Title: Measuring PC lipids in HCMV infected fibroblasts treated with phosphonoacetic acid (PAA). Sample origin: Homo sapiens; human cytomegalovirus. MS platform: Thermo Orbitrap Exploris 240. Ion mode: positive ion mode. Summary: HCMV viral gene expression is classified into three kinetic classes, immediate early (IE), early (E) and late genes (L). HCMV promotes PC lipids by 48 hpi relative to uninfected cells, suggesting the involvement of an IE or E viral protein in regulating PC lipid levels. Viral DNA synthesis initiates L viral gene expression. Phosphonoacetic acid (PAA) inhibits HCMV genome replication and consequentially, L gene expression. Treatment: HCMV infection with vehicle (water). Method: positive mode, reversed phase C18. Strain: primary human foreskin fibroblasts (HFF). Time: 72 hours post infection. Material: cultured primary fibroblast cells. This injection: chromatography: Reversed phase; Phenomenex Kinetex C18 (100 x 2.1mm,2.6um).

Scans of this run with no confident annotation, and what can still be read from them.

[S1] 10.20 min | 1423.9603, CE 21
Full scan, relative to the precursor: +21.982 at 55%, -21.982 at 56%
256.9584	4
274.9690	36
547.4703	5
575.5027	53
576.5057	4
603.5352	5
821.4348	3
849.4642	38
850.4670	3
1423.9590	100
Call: Best ion formula, uncertain: C77H142NaO17P2+.

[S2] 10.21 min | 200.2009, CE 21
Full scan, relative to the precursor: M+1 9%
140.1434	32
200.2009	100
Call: C12H26NO+; most likely C12H25NO as [M+H]+. No structure assigned. (p = 0.88).
Assigned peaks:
140.1434 = C9H18N+ (loss of C3H8O)
200.2009 = C12H26NO+ (precursor)

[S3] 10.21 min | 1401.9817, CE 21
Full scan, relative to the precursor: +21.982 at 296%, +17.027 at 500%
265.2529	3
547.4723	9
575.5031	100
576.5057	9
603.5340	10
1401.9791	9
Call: Best ion formula, uncertain: C77H143O17P2+. Much of the strong signal is not assigned to this ion.

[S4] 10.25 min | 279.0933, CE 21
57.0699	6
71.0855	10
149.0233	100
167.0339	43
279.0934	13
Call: No confident match or formula. The spectrum may be mixed.

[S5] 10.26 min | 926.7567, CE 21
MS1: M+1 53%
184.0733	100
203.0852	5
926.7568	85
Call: C54H105NO8P+; most likely C54H104NO8P as [M+H]+. No structure assigned. Class: Glycerophospholipids. (p = 0.81).
Assigned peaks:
184.0733 = C5H15NO4P+
203.0852 = C16H11+
926.7568 = C54H105NO8P+ (precursor)

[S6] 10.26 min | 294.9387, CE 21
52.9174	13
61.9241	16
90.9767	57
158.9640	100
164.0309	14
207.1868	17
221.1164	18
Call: Probably not a sample metabolite as such: salt cluster ion, C4O4F6Na3+. (p = 0.95)

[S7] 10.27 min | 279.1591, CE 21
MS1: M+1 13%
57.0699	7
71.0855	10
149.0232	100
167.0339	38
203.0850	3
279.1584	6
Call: [M+H]+ of C16H22O4; best candidate, uncertain: MEHP, CCCCC(CC)COC(=O)c1ccccc1C(=O)O. Class: Benzene and substituted derivatives. (p = 0.67).
Structure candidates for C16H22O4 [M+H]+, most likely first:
MEHP, CCCCC(CC)COC(=O)c1ccccc1C(=O)O, p=67%
Octyl hydrogen phthalate, CCCCCCCCOC(=O)c1ccccc1C(=O)O, p=4%
not listed, p=29%
Assigned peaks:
57.0699 = C4H9+
71.0855 = C5H11+
149.0232 = C8H5O3+
167.0339 = C8H7O4+
279.1584 = C16H23O4+ (precursor)

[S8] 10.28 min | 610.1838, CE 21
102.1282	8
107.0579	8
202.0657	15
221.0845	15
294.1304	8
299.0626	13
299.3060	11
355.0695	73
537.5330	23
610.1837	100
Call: Likely siloxane background ion. (p = 0.95)

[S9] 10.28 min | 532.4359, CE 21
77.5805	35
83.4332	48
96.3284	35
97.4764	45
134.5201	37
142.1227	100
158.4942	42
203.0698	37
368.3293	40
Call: Best ion formula, uncertain: C33H58NO4+. Much of the strong signal is not assigned to this ion.

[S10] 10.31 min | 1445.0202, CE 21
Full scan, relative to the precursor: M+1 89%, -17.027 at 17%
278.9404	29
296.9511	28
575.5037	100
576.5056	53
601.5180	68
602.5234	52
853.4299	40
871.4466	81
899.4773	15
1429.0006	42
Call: The ion is C79H148NO17P2+. This scan alone may not settle the call. Much of the strong signal is not assigned to this ion.

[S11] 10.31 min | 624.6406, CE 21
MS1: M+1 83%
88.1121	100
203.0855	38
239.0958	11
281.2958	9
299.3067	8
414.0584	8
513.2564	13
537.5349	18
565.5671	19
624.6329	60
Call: Neutral losses: C3H9N to 565.5671. Formula candidates: C39H82N3O2+, score 0.36.

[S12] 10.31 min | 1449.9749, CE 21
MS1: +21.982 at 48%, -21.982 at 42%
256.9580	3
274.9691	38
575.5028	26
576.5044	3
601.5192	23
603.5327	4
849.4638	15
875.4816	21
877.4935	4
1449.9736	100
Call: A weak lead: CL 70:5, C79H144O17P2, [M+Na]+.

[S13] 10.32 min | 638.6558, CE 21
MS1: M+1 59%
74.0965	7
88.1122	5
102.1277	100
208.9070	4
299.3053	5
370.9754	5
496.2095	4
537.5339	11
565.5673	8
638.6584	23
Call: Formula candidates: C40H84N3O2+, score 0.57. Under C40H84N3O2+: main product ions: 565.5673 C36H73N2O2+, 537.5339 C34H69N2O2+, 299.3053 C18H39N2O+, 102.1277 C6H16N+, 88.1122 C5H14N+, 74.0965 C4H12N+.

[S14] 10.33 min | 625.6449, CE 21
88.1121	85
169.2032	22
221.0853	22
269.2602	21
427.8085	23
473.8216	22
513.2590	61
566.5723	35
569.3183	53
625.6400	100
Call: Neutral losses: C3H9N to 566.5723. The spectrum may be mixed.

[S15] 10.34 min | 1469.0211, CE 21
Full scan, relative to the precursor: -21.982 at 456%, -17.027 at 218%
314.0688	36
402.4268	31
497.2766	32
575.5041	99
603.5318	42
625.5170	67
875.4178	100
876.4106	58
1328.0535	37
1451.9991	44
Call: Best ion formula, uncertain: C81H148NO17P2+. This ion alone may not settle the call.

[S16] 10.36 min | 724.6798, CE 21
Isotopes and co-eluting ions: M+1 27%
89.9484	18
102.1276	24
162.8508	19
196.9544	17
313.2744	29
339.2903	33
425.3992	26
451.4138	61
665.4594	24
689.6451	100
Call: Best ion formula, uncertain: C45H90NO5+. (p = 0.77).
Assigned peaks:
313.2744 = C19H37O3+
425.3992 = C27H53O3+
451.4138 = C29H55O3+
689.6451 = C45H85O4+ (loss of H2O + NH3)

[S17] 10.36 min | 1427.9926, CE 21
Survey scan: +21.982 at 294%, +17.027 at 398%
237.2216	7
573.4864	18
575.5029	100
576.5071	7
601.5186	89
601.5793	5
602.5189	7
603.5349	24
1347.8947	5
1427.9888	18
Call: The ion is C79H145O17P2+. Much of the strong signal is not assigned to this ion.

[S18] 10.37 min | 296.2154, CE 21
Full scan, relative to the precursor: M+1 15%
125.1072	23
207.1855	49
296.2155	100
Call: Best ion formula, uncertain: C16H30N3S+. (p = 0.52).
Assigned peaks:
125.1072 = C7H13N2+
207.1855 = C13H23N2+ (loss of C3H7NS)
296.2155 = C16H30N3S+ (precursor)

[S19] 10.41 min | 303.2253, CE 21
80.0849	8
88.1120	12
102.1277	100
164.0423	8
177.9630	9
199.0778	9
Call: Not annotated.

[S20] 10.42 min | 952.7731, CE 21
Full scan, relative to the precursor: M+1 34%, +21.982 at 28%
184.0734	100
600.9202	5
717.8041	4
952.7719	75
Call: Probably PC 48:3, C56H106NO8P, as [M+H]+. (p = 0.74).
Assigned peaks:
184.0734 = C5H15NO4P+
952.7719 = C56H107NO8P+ (precursor)

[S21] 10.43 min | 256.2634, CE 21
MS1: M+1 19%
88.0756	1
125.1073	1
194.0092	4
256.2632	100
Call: The ion is C16H34NO+. Possibly formed in the source.

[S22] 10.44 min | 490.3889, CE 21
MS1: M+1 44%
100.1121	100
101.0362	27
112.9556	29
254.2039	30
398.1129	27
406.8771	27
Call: Best ion formula, uncertain: C30H52NO4+.

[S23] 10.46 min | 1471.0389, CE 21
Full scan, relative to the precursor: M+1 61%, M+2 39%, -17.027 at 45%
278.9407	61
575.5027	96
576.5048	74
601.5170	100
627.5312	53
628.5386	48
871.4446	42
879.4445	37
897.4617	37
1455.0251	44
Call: Best ion formula, uncertain: C81H150NO17P2+. This ion alone may not settle the call. Much of the strong signal is not assigned to this ion.

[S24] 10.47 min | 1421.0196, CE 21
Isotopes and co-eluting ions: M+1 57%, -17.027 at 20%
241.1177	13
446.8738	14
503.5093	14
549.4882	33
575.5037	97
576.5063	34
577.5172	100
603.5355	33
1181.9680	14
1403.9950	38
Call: Best ion formula, uncertain: C77H148NO17P2+. Much of the strong signal is not assigned to this ion.

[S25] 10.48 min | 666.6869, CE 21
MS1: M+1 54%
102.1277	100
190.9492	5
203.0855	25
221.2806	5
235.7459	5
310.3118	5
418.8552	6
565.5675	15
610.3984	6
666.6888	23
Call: Formula candidates: C42H88N3O2+, score 0.33.

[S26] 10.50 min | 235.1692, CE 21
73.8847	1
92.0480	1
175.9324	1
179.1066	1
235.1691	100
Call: Best ion formula, uncertain: C15H23O2+.

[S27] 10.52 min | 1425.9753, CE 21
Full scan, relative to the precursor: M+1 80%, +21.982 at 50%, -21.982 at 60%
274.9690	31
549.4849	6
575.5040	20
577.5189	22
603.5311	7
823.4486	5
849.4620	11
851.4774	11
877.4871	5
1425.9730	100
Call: A weak lead: CL 68:3, C77H144O17P2, [M+Na]+.

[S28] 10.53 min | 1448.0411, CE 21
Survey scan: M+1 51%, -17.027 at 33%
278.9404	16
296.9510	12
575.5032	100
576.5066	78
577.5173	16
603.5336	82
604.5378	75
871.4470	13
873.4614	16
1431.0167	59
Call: The ion is C79H150NO17P2+. The selected precursor is its M+1 isotope peak.

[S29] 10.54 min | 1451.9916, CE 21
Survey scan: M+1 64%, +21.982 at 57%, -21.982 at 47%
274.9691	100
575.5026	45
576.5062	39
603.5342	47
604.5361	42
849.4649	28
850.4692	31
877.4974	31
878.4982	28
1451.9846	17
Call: C79H146NaO17P2+; most likely C79H146O17P2 as [M+Na]+. No structure assigned. Much of the strong signal is not assigned to this ion.

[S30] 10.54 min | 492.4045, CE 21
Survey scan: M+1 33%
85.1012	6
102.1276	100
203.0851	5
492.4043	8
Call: Best ion formula, uncertain: C30H54NO4+. (p = 0.69).
Assigned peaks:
85.1012 = C6H13+
102.1276 = C6H16N+
492.4043 = C30H54NO4+ (precursor)

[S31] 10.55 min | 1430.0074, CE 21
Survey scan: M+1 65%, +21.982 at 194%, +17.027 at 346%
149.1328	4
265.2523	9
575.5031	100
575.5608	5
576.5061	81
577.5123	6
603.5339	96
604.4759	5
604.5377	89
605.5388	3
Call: The ion is C79H147O17P2+. Much of the strong signal is not assigned to this ion.

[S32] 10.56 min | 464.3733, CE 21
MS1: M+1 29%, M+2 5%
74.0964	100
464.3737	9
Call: Best ion formula, uncertain: C28H50NO4+. (p = 0.71).
Assigned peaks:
74.0964 = C4H12N+
464.3737 = C28H50NO4+ (precursor)

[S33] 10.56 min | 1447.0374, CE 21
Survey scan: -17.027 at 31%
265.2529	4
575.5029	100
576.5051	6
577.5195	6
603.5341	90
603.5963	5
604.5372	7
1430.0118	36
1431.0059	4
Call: The ion is C79H150NO17P2+. Much of the strong signal is not assigned to this ion.

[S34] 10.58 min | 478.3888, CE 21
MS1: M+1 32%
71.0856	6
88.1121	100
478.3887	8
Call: Best ion formula, uncertain: C29H52NO4+. Class: Steroids and steroid derivatives. (p = 0.84).
Assigned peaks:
71.0856 = C5H11+
88.1121 = C5H14N+
478.3887 = C29H52NO4+ (precursor)
